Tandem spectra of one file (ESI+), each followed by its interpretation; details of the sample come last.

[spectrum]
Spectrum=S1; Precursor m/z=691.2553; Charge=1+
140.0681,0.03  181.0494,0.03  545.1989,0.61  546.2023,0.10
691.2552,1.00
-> Precursor loses C6H10O4 to 545.1989. C32H44NaO15+; most likely C32H44O15 as [M+Na]+. No structure assigned. Estimated probability 0.78. RT = 3.3 min

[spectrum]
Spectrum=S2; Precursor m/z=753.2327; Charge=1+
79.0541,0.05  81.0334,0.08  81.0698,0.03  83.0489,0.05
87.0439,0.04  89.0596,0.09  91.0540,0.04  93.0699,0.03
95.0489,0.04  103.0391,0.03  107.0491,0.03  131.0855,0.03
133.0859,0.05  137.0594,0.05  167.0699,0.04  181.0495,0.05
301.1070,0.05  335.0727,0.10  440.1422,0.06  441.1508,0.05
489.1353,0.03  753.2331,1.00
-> Low-mass fragments fit 89.0596 C4H9O2+, 81.0334 C5H5O+, 79.0541 C6H7+. No formula scored well. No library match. RT = 4.1 min

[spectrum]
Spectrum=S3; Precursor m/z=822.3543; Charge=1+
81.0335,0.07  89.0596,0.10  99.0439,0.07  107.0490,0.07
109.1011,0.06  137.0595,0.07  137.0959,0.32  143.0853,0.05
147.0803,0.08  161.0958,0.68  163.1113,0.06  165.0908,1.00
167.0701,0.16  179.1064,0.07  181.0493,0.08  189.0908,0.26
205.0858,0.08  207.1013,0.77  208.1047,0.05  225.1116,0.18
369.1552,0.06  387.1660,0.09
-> Low-mass fragments fit 137.0959 C9H13O+, 107.0490 C7H7O+, 89.0596 C4H9O2+. No formula scored well. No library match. RT = 4.3 min

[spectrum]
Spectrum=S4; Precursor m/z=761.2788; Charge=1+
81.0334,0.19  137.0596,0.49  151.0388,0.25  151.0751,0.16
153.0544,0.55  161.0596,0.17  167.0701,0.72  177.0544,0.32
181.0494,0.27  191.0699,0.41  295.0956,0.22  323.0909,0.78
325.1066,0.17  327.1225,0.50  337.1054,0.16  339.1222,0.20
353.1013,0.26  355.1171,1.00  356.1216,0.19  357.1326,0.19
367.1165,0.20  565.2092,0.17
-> C41H45O14+; most likely C41H44O14 as [M+H]+. No structure assigned. Estimated probability 0.77. RT = 4.7 min

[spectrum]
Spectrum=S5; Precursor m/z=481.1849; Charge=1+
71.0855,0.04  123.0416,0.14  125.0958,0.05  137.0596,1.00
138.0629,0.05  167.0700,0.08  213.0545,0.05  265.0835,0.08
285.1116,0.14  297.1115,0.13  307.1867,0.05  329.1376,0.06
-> Ion formula probably C27H29O8+. Estimated probability 0.63. RT = 4.8 min

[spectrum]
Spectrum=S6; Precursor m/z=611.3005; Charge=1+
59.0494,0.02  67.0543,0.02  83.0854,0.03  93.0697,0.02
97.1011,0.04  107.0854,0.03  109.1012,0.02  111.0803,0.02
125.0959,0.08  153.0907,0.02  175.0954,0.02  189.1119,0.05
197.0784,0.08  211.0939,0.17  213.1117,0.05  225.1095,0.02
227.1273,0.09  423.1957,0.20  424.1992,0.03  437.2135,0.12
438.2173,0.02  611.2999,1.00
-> Ion formula probably C29H48NaO12+. Estimated probability 0.88. RT = 5.6 min

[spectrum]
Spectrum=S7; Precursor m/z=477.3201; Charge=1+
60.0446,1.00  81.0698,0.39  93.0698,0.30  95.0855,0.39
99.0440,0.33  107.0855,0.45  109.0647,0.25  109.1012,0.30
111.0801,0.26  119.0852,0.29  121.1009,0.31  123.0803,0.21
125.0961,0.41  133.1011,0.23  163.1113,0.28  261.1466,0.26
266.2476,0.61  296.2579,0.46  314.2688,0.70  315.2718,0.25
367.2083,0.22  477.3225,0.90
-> Ion formula probably C28H45O6+. Another ion of the same compound would help confirm this. Estimated probability 0.72. RT = 6.0 min

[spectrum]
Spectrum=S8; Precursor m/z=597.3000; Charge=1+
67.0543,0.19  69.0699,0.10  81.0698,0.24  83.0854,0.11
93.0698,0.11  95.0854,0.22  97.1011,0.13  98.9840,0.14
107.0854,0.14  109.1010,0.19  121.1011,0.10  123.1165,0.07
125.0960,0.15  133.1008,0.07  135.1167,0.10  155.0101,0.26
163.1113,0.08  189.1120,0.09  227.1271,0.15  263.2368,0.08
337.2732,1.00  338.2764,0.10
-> A weak lead: LPI 18:2, C27H49O12P, [M+H]+. Estimated probability 0.58. RT = 6.1 min

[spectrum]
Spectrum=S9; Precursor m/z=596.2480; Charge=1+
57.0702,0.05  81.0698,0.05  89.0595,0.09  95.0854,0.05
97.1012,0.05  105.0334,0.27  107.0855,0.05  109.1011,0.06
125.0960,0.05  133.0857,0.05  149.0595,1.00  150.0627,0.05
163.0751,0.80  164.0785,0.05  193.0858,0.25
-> C32H38NO10+; most likely C32H34O10 as [M+NH4]+. No structure assigned. Estimated probability 0.87. RT = 7.1 min

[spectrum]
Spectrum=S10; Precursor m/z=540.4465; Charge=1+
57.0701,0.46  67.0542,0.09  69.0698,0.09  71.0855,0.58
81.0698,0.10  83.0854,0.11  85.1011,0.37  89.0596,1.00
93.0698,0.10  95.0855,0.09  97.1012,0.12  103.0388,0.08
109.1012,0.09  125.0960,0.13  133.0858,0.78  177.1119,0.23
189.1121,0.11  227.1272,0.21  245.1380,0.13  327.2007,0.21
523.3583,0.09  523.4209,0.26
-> Precursor loses NH3 to 523.4209. C28H62NO8+; most likely C28H58O8 as [M+NH4]+. No structure assigned. Class: Organooxygen compounds. Estimated probability 0.90. RT = 7.5 min.
Structure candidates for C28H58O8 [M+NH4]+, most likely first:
  CCCCCCCCCCCCCCOCCOCCOCCOCCOCCOCCOCCO 0.44
  not listed 0.56

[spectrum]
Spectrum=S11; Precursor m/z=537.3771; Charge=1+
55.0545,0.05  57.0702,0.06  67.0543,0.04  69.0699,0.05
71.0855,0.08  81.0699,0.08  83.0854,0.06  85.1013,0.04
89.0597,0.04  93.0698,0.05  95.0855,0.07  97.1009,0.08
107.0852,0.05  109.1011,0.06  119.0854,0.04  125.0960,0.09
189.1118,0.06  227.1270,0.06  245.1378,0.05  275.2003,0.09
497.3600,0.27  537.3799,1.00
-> Low-mass fragments fit 125.0960 C8H13O+, 97.1009 C7H13+, 81.0699 C6H9+. No formula scored well. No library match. RT = 7.8 min

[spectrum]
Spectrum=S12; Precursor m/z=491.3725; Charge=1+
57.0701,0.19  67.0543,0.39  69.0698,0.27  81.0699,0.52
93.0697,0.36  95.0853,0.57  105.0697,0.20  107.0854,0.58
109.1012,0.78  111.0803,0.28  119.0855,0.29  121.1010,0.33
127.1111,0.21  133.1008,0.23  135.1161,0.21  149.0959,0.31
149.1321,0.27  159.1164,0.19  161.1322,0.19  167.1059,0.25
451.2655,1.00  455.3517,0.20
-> Precursor loses 2 H2O to 455.3517. Composition C30H51O5+; not identified further. Estimated probability 1.00. RT = 7.8 min

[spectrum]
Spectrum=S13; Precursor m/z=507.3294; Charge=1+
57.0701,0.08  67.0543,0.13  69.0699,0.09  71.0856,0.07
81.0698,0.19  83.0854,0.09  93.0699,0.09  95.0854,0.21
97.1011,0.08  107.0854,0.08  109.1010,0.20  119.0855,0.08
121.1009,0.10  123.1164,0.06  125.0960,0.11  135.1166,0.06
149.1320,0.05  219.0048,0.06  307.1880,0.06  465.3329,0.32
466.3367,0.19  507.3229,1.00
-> Low-mass fragments fit 109.1010 C8H13+, 95.0854 C7H11+, 81.0698 C6H9+. No formula scored well. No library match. RT = 8.0 min

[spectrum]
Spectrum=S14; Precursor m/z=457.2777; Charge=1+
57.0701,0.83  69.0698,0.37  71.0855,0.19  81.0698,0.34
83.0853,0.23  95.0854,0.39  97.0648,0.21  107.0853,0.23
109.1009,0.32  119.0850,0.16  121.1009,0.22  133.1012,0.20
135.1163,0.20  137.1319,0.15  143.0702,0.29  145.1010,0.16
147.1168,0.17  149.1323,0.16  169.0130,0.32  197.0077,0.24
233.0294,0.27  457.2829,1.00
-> Low-mass fragments fit 95.0854 C7H11+, 69.0698 C5H9+, 57.0701 C4H9+. Tentative formulas, best first: C24H41O8+ (score 0.29, explains 100%). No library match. RT = 8.3 min

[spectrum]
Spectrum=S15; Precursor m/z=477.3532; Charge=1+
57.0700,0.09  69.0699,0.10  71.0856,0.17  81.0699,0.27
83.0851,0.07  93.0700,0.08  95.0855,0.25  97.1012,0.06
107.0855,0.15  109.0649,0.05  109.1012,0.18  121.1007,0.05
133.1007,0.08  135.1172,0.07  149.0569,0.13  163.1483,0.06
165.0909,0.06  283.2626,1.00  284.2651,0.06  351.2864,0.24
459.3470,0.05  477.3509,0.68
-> Low-mass fragments fit 109.1012 C8H13+, 95.0855 C7H11+, 81.0699 C6H9+. No formula scored well. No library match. RT = 8.4 min

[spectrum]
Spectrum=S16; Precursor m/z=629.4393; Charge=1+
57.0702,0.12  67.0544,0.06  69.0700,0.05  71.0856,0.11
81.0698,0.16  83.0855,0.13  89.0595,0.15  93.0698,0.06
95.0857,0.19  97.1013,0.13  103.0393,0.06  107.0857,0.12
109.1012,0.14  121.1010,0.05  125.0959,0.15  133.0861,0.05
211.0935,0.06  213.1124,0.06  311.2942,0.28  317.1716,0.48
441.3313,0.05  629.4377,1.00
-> Low-mass fragments fit 125.0959 C8H13O+, 95.0857 C7H11+, 81.0698 C6H9+. No formula scored well. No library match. RT = 8.6 min

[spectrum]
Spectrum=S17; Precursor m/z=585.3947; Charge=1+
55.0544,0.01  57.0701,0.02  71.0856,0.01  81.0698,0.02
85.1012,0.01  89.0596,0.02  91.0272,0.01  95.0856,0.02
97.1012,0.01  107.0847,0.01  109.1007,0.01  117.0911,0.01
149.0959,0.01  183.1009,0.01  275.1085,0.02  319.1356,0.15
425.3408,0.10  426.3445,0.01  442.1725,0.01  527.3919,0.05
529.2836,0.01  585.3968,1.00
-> [M+Na]+ of C30H58O9; a weak lead is CCCCCCCCCCCCCCCCCC(=O)OCCOCCOCCOCCOCCOCC(=O)O or something close to it. Class: Carboxylic acids and derivatives. Estimated probability 0.70. RT = 8.9 min.
Structure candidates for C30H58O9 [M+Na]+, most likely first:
  CCCCCCCCCCCCCCCCCC(=O)OCCOCCOCCOCCOCCOCC(=O)O 0.70
  not listed 0.30

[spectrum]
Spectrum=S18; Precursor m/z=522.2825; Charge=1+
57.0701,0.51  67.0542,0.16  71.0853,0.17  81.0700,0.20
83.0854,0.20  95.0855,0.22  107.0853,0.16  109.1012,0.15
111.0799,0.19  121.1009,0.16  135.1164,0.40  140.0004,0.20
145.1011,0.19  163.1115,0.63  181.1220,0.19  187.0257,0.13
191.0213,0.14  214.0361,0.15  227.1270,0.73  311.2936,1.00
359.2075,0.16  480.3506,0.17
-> Low-mass fragments fit 163.1115 C11H15O+, 135.1164 C10H15+, 57.0701 C4H9+. Tentative formulas, best first: C24H45NO9P+ (score 0.58, explains 88%). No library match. RT = 9.0 min

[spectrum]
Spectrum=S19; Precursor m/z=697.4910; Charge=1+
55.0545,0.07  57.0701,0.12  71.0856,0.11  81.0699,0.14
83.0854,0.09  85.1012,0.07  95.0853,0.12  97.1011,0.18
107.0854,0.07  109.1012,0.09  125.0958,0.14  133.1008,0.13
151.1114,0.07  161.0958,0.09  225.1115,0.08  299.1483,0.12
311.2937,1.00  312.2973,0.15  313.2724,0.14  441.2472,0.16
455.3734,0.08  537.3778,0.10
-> Ion formula probably C39H69O10+. RT = 9.1 min

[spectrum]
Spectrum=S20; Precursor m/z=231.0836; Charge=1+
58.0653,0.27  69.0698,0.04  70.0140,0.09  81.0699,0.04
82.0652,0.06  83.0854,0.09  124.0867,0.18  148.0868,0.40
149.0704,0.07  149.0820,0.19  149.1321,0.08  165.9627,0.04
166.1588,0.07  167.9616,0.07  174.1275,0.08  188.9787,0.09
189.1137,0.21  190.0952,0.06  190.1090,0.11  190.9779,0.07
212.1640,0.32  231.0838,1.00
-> Low-mass fragments fit 149.0820 C7H9N4+, 148.0868 C8H10N3+, 58.0653 C3H8N+. No formula scored well. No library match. RT = 9.7 min

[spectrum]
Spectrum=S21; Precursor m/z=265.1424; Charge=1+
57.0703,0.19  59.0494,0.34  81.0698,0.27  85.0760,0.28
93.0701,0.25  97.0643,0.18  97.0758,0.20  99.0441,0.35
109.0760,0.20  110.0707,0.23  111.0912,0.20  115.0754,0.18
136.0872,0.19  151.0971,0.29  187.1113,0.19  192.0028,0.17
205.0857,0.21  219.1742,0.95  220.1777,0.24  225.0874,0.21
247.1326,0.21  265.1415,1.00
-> Precursor loses H2O to 247.1326. Low-mass fragments fit 99.0441 C5H7O2+, 85.0760 C4H9N2+, 59.0494 C3H7O+. No formula scored well. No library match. RT = 10.4 min

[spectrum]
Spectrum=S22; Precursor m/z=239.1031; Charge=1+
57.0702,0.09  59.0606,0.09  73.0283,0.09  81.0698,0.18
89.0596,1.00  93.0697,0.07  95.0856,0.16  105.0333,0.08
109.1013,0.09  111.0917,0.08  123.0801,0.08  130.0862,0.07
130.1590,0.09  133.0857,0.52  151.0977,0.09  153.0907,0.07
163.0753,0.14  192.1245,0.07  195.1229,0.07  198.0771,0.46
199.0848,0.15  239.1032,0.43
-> Low-mass fragments fit 133.0857 C6H13O3+, 89.0596 C4H9O2+, 81.0698 C6H9+. No formula scored well. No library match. RT = 10.8 min

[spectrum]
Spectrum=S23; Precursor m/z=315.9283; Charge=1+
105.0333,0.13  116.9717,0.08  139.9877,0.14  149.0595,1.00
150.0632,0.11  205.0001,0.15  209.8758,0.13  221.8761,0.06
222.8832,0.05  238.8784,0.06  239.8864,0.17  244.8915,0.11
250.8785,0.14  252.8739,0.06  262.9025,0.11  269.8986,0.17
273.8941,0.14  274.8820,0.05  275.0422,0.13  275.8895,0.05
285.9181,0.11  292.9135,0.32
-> Reads as inorganic or metal-containing ion. Estimated probability 0.80. RT = 12.1 min

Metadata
Source given for the study: built environment
Acquired on: Q Exactive
Preparation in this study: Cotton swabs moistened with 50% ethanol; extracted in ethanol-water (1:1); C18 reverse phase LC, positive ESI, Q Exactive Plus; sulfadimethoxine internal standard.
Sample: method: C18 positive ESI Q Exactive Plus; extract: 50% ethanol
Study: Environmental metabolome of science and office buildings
Keywords: built environment
